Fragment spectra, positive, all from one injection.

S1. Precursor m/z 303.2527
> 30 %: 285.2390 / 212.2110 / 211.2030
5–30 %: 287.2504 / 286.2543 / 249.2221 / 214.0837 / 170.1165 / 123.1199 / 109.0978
Composition C17H35O4+; not identified further. This scan alone may not settle the call. Much of the strong signal is not assigned to this ion. Elutes at 394 s.

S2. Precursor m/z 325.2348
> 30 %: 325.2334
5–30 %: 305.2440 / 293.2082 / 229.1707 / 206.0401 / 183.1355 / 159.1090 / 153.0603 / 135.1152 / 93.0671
Precursor loses CH4O to 293.2082. Elutes at 394 s.

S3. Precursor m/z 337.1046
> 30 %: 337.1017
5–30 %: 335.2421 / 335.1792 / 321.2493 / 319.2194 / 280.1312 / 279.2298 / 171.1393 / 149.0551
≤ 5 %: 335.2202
Composition C18H18NaO5+; not identified further. Another ion of the same compound would help confirm this. Elutes at 394 s.

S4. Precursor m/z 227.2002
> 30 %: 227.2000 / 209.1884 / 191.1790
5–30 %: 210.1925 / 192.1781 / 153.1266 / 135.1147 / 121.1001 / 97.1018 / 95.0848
[M+H]+ of C14H26O2; a weak lead is delta-Tetradecalactone, CCCCCCCCCC1CCCC(=O)O1 or something close to it. Confidence 0.51. Elutes at 395 s.
Fragment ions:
  95.0848 C7H11+
  97.1018 C7H13+
  121.1001 C9H13+
  153.1266 C10H17O+ loss of C4H10O
  191.1790 C14H23+ loss of 2 H2O
  209.1884 C14H25O+ loss of H2O
  227.2000 C14H27O2+ precursor
Structure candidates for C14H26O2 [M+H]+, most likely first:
  delta-Tetradecalactone, CCCCCCCCCC1CCCC(=O)O1, p=0.36
  gamma-Tetradecalactone, CCCCCCCCCCC1CCC(=O)O1, p=0.07
  8-heptyloxocan-2-one, CCCCCCCC1CCCCCC(=O)O1, p=0.04
  not listed, p=0.53

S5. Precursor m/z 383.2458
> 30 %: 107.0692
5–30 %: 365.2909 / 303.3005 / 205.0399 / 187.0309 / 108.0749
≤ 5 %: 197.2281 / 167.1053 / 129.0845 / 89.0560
[M+H]+ of C18H38O6S; probably 2-(2-tetradecoxyethoxy)ethyl hydrogen sulfate, CCCCCCCCCCCCCCOCCOCCOS(=O)(=O)O or a near isomer. This scan alone may not settle the call. Confidence 0.70. Elutes at 397 s.
Fragment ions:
  107.0692 C4H11O3+
Structure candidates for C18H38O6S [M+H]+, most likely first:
  2-(2-tetradecoxyethoxy)ethyl hydrogen sulfate, CCCCCCCCCCCCCCOCCOCCOS(=O)(=O)O, p=0.70
  not listed, p=0.30

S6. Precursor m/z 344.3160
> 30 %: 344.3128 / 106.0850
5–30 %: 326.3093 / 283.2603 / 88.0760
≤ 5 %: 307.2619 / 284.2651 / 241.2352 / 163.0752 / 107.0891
Likely formula C20H41NO3 ([M+H]+, ion C20H42NO3+). This scan alone may not settle the call. Confidence 0.77. Elutes at 397 s.
Fragment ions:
  88.0760 C4H10NO+
  106.0850 C4H12NO2+
  344.3128 C20H42NO3+ precursor
Structure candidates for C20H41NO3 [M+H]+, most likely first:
  N,N-bis(2-hydroxyethyl)hexadecanamide, CCCCCCCCCCCCCCCC(=O)N(CCO)CCO, p=0.12
  not listed, p=0.88

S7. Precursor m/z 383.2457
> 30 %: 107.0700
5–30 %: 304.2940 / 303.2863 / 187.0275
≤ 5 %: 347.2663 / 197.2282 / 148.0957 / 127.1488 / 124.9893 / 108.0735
[M+H]+ of C18H38O6S; probably 2-(2-tetradecoxyethoxy)ethyl hydrogen sulfate, CCCCCCCCCCCCCCOCCOCCOS(=O)(=O)O or a near isomer. Confidence 0.74. Elutes at 398 s.
Fragment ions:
  107.0700 C4H11O3+
  127.1488 C9H19+
  187.0275 C4H11O6S+
Structure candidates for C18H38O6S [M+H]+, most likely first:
  2-(2-tetradecoxyethoxy)ethyl hydrogen sulfate, CCCCCCCCCCCCCCOCCOCCOS(=O)(=O)O, p=0.74
  not listed, p=0.26

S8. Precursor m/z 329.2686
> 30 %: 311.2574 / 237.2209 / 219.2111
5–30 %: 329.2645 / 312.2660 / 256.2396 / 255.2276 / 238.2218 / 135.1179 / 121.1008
Probably MG 16:1, C19H36O4, as [M+H]+. Confidence 0.76. Elutes at 402 s.
Fragment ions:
  121.1008 C9H13+
  135.1179 C10H15+
  219.2111 C16H27+
  237.2209 C16H29O+ loss of C3H8O3
  311.2574 C19H35O3+ loss of H2O
  329.2645 C19H37O4+ precursor

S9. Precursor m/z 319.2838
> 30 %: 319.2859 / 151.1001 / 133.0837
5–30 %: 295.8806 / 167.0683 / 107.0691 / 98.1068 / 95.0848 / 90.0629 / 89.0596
Likely formula C18H38O4 ([M+H]+, ion C18H39O4+). Much of the strong signal is not assigned to this ion. Elutes at 403 s.

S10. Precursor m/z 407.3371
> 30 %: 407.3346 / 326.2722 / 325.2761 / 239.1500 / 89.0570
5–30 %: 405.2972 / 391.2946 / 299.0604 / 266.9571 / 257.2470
Best ion formula, uncertain: C22H47O6+. Elutes at 403 s.

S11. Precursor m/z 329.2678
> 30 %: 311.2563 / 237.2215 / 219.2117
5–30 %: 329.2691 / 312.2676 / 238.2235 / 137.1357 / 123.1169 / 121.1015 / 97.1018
Probably MG 16:1, C19H36O4, as [M+H]+. Confidence 0.76. Elutes at 403 s.
Fragment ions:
  97.1018 C7H13+
  121.1015 C9H13+
  123.1169 C9H15+
  219.2117 C16H27+
  237.2215 C16H29O+ loss of C3H8O3
  311.2563 C19H35O3+ loss of H2O
  329.2691 C19H37O4+ precursor

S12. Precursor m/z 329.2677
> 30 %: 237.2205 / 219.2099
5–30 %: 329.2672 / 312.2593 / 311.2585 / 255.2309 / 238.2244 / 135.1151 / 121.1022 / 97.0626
Probably MG 16:1, C19H36O4, as [M+H]+. Confidence 0.77. Elutes at 406 s.
Fragment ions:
  121.1022 C9H13+
  219.2099 C16H27+
  237.2205 C16H29O+ loss of C3H8O3
  255.2309 C16H31O2+ loss of C3H6O2
  311.2585 C19H35O3+ loss of H2O
  329.2672 C19H37O4+ precursor

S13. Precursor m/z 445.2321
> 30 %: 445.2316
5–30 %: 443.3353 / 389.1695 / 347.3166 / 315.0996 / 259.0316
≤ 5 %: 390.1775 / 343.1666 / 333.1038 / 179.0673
Best ion formula, uncertain: C20H39NaO7P+. Elutes at 406 s.

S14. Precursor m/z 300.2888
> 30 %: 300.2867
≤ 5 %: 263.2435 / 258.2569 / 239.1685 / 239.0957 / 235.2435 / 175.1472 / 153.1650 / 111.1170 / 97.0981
Composition C18H38NO2+; not identified further. Elutes at 407 s.

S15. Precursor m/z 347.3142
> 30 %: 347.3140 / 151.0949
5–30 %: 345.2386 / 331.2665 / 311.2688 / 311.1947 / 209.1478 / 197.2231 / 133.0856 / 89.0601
Likely formula C20H42O4 ([M+H]+, ion C20H43O4+). Much of the strong signal is not assigned to this ion. Elutes at 407 s.

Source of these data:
Species: Homo sapiens
Mass spectrometer: maXis
Study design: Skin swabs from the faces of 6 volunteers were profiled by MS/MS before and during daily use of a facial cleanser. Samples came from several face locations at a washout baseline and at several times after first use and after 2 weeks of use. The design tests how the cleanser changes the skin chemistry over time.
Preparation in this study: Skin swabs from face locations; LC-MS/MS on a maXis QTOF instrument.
Sample metadata: treatment: Colgate facial cleanser; material: facial skin swab; time: day 1, 24 hours after first use
Project: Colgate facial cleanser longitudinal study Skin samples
